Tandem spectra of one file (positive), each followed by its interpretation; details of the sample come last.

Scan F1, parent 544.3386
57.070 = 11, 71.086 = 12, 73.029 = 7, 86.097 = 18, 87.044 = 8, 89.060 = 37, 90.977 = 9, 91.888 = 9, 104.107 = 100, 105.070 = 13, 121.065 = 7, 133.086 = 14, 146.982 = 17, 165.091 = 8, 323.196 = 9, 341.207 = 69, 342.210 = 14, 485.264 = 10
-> Tentatively the lipid LPC 18:1 (C26H52NO7P, [M+Na]+). It comes off at 5.4 min.
Assigned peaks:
- 57.070 C4H9+
- 71.086 C5H11+
- 73.029 C3H5O2+
- 86.097 C5H12N+
- 87.044 C4H7O2+
- 104.107 C5H14NO+
- 105.070 C8H9+
- 121.065 C8H9O+
- 146.982 C2H5NaO4P+
- 165.091 C10H13O2+
- 485.264 C23H43NaO7P+ (loss of C3H9N)

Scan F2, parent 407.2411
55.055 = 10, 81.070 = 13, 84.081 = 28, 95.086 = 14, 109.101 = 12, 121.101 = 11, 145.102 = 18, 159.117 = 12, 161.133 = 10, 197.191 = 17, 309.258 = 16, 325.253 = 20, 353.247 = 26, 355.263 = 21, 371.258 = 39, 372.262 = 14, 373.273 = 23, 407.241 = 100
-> Fragments with one fitting formula: 161.133 C12H17+, 159.117 C12H15+, 145.102 C11H13+, 121.101 C9H13+, 109.101 C8H13+, 95.086 C7H11+, 84.081 C5H10N+, 81.070 C6H9+, 55.055 C4H7+. Commonly read as 84.081 (lysine or pipecolate immonium), though other structures fit. No formula scored well. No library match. It comes off at 4.9 min.

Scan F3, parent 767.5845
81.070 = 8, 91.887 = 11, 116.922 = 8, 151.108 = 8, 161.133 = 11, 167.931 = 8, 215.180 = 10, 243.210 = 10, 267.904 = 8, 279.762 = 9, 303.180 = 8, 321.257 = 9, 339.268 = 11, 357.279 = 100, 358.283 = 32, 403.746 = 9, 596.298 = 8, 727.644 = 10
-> Best ion formula, uncertain: C48H79O7+. Class: Steroids and steroid derivatives. It comes off at 5.0 min.
Assigned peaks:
- 81.070 C6H9+
- 161.133 C12H17+
- 215.180 C16H23+
- 243.210 C18H27+
- 303.180 C15H27O6+
- 339.268 C24H35O+
- 357.279 C24H37O2+

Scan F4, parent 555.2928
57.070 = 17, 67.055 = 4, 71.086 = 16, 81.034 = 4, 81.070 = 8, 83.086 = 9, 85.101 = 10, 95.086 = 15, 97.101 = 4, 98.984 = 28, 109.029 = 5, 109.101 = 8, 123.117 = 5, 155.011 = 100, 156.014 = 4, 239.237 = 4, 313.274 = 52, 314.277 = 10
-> Probably LPI 16:0, C25H49O12P, as [M+H-H2O]+. It comes off at 5.3 min.
Assigned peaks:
- 57.070 C4H9+
- 67.055 C5H7+
- 71.086 C5H11+
- 81.034 C5H5O+
- 81.070 C6H9+
- 83.086 C6H11+
- 85.101 C6H13+
- 95.086 C7H11+
- 97.101 C7H13+
- 98.984 H4O4P+
- 109.029 C6H5O2+
- 109.101 C8H13+
- 123.117 C9H15+
- 155.011 C3H8O5P+
- 239.237 C16H31O+
- 313.274 C19H37O3+

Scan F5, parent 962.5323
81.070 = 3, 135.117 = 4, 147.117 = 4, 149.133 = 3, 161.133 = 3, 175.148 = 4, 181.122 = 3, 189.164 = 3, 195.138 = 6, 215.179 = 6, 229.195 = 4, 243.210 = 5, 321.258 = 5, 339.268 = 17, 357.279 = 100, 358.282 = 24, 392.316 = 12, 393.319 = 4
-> Likely CC(CCC(=O)O)C1CCC2C3CCC4CC(OS(=O)(=O)O)CCC4(C)C3CC(O)C12C or a close isomer (C24H40O7S, [2M+NH4]+). Class: Steroids and steroid derivatives. Another ion of the same compound would help confirm this. It comes off at 4.3 min.
Assigned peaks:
- 135.117 C10H15+
- 175.148 C13H19+
- 195.138 C12H19O2+
- 215.179 C16H23+
- 243.210 C18H27+
- 321.258 C24H33+
- 339.268 C24H35O+
- 357.279 C24H37O2+
- 392.316 C24H42NO3+

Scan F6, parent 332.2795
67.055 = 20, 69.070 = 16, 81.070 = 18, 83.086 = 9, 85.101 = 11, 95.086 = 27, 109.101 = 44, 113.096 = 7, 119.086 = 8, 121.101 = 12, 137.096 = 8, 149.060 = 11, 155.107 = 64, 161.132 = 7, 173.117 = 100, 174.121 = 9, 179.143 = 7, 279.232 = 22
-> Ion C18H38NO4+, likely [M+NH4]+ of C18H34O4; structure open. Class: Fatty Acyls. It comes off at 4.5 min.
Assigned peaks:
- 67.055 C5H7+
- 69.070 C5H9+
- 81.070 C6H9+
- 83.086 C6H11+
- 85.101 C6H13+
- 95.086 C7H11+
- 109.101 C8H13+
- 113.096 C7H13O+
- 119.086 C9H11+
- 121.101 C9H13+
- 137.096 C9H13O+
- 155.107 C9H15O2+
- 161.132 C12H17+
- 173.117 C9H17O3+
- 179.143 C12H19O+
- 279.232 C18H31O2+ (loss of 2 H2O + NH3)

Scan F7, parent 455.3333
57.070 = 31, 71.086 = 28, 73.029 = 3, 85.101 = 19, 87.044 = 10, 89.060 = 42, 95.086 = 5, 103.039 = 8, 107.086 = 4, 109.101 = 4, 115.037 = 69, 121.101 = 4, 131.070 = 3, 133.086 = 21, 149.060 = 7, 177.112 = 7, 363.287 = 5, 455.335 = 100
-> Fragments with one fitting formula: 133.086 C6H13O3+, 121.101 C9H13+, 109.101 C8H13+, 107.086 C8H11+, 103.039 C4H7O3+, 95.086 C7H11+, 89.060 C4H9O2+, 87.044 C4H7O2+, 85.101 C6H13+, 71.086 C5H11+, 57.070 C4H9+. Commonly read as 133.086 (polyethylene glycol unit), 89.060 (polyethylene glycol unit), though other structures fit. No formula scored well. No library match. It comes off at 6.0 min.

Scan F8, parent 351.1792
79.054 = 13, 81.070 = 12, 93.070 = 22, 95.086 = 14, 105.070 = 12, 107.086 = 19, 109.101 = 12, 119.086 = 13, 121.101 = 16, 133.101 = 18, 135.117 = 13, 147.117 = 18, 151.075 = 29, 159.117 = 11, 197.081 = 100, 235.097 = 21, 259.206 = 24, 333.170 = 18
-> Best ion formula, uncertain: C19H27O6+. It comes off at 4.7 min.
Assigned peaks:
- 79.054 C6H7+
- 81.070 C6H9+
- 93.070 C7H9+
- 95.086 C7H11+
- 105.070 C8H9+
- 107.086 C8H11+
- 109.101 C8H13+
- 119.086 C9H11+
- 121.101 C9H13+
- 133.101 C10H13+
- 135.117 C10H15+
- 147.117 C11H15+
- 151.075 C9H11O2+
- 159.117 C12H15+
- 197.081 C10H13O4+
- 235.097 C13H15O4+
- 333.170 C19H25O5+ (loss of H2O)

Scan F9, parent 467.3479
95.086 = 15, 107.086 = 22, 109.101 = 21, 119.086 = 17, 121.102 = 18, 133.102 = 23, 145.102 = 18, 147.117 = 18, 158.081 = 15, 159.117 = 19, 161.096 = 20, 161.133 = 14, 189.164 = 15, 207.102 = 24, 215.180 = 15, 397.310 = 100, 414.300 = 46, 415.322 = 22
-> Best ion formula, uncertain: C26H47N2O5+. Another ion of the same compound would help confirm this. It comes off at 4.4 min.
Assigned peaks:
- 95.086 C7H11+
- 107.086 C8H11+
- 109.101 C8H13+
- 119.086 C9H11+
- 121.102 C9H13+
- 133.102 C10H13+
- 145.102 C11H13+
- 147.117 C11H15+
- 158.081 C7H12NO3+
- 159.117 C12H15+
- 161.096 C11H13O+
- 161.133 C12H17+
- 189.164 C14H21+
- 207.102 C12H15O3+
- 215.180 C16H23+
- 414.300 C26H40NO3+ (loss of 2 H2O + NH3)

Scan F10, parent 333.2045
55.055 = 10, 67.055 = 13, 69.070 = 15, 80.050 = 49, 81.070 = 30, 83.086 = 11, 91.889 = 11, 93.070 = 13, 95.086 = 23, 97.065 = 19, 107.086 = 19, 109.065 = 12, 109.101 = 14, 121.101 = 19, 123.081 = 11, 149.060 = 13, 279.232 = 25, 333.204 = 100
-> Best ion formula, uncertain: C18H30NaO4+. Another ion of the same compound would help confirm this. It comes off at 4.2 min.
Assigned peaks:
- 55.055 C4H7+
- 67.055 C5H7+
- 69.070 C5H9+
- 81.070 C6H9+
- 83.086 C6H11+
- 93.070 C7H9+
- 95.086 C7H11+
- 97.065 C6H9O+
- 107.086 C8H11+
- 109.065 C7H9O+
- 109.101 C8H13+
- 121.101 C9H13+
- 123.081 C8H11O+
- 149.060 C9H9O2+
- 333.204 C18H30NaO4+ precursor

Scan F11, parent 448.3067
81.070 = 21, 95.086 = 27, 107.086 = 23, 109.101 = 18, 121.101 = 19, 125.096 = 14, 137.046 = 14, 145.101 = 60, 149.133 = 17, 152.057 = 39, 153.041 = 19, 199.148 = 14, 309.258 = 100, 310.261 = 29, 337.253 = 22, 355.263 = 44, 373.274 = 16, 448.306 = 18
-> Ion C26H42NO5+, likely [M+H]+ of C26H41NO5; structure open. Class: Steroids and steroid derivatives. It comes off at 4.2 min.
Candidates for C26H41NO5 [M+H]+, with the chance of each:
- 0.12 CC(CCC(=O)NCC(=O)O)C1CCC2C3CCC4CC(O)CCC4(C)C3CC(=O)C12C (in silico)
- 0.88 none of these
Assigned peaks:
- 81.070 C6H9+
- 95.086 C7H11+
- 107.086 C8H11+
- 109.101 C8H13+
- 121.101 C9H13+
- 125.096 C8H13O+
- 145.101 C11H13+
- 149.133 C11H17+
- 199.148 C15H19+
- 309.258 C23H33+
- 337.253 C24H33O+
- 355.263 C24H35O2+ (loss of C2H7NO3)
- 373.274 C24H37O3+ (loss of C2H5NO2)
- 448.306 C26H42NO5+ precursor

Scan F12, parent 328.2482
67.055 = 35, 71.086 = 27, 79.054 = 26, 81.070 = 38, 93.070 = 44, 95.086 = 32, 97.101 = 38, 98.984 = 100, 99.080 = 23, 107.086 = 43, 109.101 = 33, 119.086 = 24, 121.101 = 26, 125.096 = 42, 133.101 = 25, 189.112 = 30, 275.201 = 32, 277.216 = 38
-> Ion C18H34NO4+, likely [M+NH4]+ of C18H30O4; structure open. It comes off at 4.6 min.
Assigned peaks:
- 67.055 C5H7+
- 71.086 C5H11+
- 79.054 C6H7+
- 81.070 C6H9+
- 93.070 C7H9+
- 95.086 C7H11+
- 97.101 C7H13+
- 99.080 C6H11O+
- 107.086 C8H11+
- 109.101 C8H13+
- 119.086 C9H11+
- 121.101 C9H13+
- 125.096 C8H13O+
- 133.101 C10H13+
- 189.112 C9H17O4+
- 275.201 C18H27O2+ (loss of 2 H2O + NH3)

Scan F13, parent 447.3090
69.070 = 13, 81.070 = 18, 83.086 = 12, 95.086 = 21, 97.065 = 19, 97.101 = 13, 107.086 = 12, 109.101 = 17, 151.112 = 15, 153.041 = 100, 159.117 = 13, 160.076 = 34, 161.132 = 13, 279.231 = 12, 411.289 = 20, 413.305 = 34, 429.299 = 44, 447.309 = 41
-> Best ion formula, uncertain: C27H43O5+. A better scan would help confirm this. It comes off at 4.6 min.
Assigned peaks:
- 69.070 C5H9+
- 81.070 C6H9+
- 83.086 C6H11+
- 95.086 C7H11+
- 97.065 C6H9O+
- 97.101 C7H13+
- 107.086 C8H11+
- 109.101 C8H13+
- 151.112 C10H15O+
- 159.117 C12H15+
- 161.132 C12H17+
- 279.231 C18H31O2+
- 411.289 C27H39O3+ (loss of 2 H2O)
- 429.299 C27H41O4+ (loss of H2O)
- 447.309 C27H43O5+ precursor

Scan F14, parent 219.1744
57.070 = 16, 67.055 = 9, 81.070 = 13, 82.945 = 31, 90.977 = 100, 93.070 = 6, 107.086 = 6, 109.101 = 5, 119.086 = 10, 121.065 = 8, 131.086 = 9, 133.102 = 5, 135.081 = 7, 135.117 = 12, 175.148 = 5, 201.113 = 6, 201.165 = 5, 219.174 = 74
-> Best ion formula, uncertain: C15H23O+. Much of the strong signal is not assigned to this ion. It comes off at 5.3 min.

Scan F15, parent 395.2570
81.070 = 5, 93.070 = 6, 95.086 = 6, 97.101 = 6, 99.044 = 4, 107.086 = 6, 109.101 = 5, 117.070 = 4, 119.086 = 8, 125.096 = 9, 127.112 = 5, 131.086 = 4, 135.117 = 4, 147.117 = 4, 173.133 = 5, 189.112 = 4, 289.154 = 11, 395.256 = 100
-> Fragments with one fitting formula: 173.133 C13H17+, 147.117 C11H15+, 135.117 C10H15+, 131.086 C10H11+, 127.112 C8H15O+, 125.096 C8H13O+, 119.086 C9H11+, 117.070 C9H9+, 109.101 C8H13+, 107.086 C8H11+, 99.044 C5H7O2+, 97.101 C7H13+, 95.086 C7H11+, 93.070 C7H9+, 81.070 C6H9+. No formula scored well. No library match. It comes off at 4.1 min.

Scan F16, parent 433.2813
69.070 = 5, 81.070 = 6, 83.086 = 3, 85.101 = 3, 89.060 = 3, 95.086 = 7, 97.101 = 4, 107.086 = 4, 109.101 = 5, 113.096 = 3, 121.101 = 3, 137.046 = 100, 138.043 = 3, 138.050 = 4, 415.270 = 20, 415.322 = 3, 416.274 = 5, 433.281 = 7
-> Best ion formula, uncertain: C23H37N4O4+. It comes off at 4.5 min.
Assigned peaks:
- 69.070 C5H9+
- 81.070 C6H9+
- 95.086 C7H11+
- 107.086 C8H11+
- 109.101 C8H13+
- 137.046 C5H5N4O+
- 415.270 C23H35N4O3+ (loss of H2O)
- 433.281 C23H37N4O4+ precursor

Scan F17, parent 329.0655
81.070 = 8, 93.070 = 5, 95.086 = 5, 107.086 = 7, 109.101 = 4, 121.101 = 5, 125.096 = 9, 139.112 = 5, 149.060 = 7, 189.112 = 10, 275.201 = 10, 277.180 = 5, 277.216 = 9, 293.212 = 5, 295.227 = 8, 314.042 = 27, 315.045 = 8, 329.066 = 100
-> Ion C17H13O7+, likely [M+H]+ of C17H12O7; structure open. It comes off at 4.4 min.

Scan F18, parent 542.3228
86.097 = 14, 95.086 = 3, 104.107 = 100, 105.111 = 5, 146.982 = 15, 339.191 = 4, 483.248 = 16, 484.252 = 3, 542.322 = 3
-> Ion C26H50NNaO7P+, likely [M+Na]+ of C26H50NO7P; structure open. Class: Glycerophospholipids. It comes off at 5.1 min.
Assigned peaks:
- 86.097 C5H12N+
- 104.107 C5H14NO+
- 146.982 C2H5NaO4P+
- 483.248 C23H41NaO7P+ (loss of C3H9N)
- 542.322 C26H50NNaO7P+ precursor

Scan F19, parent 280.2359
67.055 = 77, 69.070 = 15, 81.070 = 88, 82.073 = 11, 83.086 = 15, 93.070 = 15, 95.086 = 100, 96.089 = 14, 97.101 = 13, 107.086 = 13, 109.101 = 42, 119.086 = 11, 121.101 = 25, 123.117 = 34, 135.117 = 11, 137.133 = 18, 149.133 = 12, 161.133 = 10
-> Best ion formula, uncertain: C18H31O2+. The selected precursor is its M+1 isotope peak. It comes off at 5.2 min.

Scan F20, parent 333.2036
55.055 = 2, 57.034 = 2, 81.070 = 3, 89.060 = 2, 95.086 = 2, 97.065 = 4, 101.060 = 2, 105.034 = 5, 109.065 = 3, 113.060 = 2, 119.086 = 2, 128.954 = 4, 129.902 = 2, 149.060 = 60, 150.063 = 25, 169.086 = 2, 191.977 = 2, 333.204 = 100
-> Best ion formula, uncertain: C18H30NaO4+. Another ion of the same compound would help confirm this. It comes off at 5.3 min.
Assigned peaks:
- 81.070 C6H9+
- 95.086 C7H11+
- 97.065 C6H9O+
- 105.034 C7H5O+
- 109.065 C7H9O+
- 149.060 C9H9O2+
- 333.204 C18H30NaO4+ precursor

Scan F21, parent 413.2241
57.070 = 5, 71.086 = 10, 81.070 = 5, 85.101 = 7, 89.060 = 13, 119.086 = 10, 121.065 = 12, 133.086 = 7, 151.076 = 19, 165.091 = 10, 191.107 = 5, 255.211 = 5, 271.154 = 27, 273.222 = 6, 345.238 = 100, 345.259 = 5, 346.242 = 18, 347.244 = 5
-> Fragments with one fitting formula: 133.086 C6H13O3+, 121.065 C8H9O+, 119.086 C9H11+, 89.060 C4H9O2+, 85.101 C6H13+, 71.086 C5H11+. No formula scored well. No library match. It comes off at 5.9 min.

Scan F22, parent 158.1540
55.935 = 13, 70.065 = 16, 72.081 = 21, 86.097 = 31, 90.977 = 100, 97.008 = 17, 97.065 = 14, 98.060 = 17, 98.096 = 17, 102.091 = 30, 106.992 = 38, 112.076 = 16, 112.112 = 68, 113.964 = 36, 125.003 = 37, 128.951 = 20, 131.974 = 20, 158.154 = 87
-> Best ion formula, uncertain: C9H20NO+. It comes off at 5.3 min.

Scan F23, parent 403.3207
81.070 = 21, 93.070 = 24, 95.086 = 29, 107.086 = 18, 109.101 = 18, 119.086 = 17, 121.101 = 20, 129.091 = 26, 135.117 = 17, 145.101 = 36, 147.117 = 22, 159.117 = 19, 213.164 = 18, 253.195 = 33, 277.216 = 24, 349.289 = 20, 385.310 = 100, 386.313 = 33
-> [M+H-2H2O]+ of C26H46O5; a weak lead is CC(CCC(O)CCO)C1CCC2C3C(O)CC4CC(O)CCC4(C)C3CC(O)C12C or something close to it. It comes off at 4.2 min.
Assigned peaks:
- 81.070 C6H9+
- 93.070 C7H9+
- 95.086 C7H11+
- 107.086 C8H11+
- 109.101 C8H13+
- 119.086 C9H11+
- 121.101 C9H13+
- 129.091 C7H13O2+
- 135.117 C10H15+
- 145.101 C11H13+
- 147.117 C11H15+
- 159.117 C12H15+
- 213.164 C16H21+
- 277.216 C18H29O2+
- 349.289 C26H37+ (loss of 3 H2O)
- 385.310 C26H41O2+ (loss of H2O)

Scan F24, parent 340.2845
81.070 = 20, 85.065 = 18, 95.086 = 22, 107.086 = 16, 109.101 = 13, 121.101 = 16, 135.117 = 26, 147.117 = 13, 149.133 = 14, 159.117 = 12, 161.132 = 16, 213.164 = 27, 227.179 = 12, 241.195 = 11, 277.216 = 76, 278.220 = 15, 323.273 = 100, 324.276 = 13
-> Composition C20H38NO3+; not identified further. It comes off at 5.7 min.
Assigned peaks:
- 81.070 C6H9+
- 85.065 C5H9O+
- 95.086 C7H11+
- 107.086 C8H11+
- 109.101 C8H13+
- 121.101 C9H13+
- 135.117 C10H15+
- 147.117 C11H15+
- 149.133 C11H17+
- 159.117 C12H15+
- 161.132 C12H17+
- 227.179 C17H23+
- 241.195 C18H25+ (loss of C2H13NO3)
- 277.216 C18H29O2+ (loss of C2H9NO)

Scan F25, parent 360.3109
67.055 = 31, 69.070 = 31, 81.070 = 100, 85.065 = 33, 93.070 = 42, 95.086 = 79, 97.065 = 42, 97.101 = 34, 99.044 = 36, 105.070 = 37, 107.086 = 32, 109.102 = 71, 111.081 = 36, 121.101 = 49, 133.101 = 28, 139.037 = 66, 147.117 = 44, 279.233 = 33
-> Best ion formula, uncertain: C20H42NO4+. A better scan would help confirm this. It comes off at 4.6 min.
Assigned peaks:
- 67.055 C5H7+
- 69.070 C5H9+
- 81.070 C6H9+
- 85.065 C5H9O+
- 93.070 C7H9+
- 95.086 C7H11+
- 97.065 C6H9O+
- 97.101 C7H13+
- 99.044 C5H7O2+
- 105.070 C8H9+
- 107.086 C8H11+
- 109.102 C8H13+
- 111.081 C7H11O+
- 121.101 C9H13+
- 133.101 C10H13+
- 147.117 C11H15+
- 279.233 C18H31O2+ (loss of C2H11NO2)

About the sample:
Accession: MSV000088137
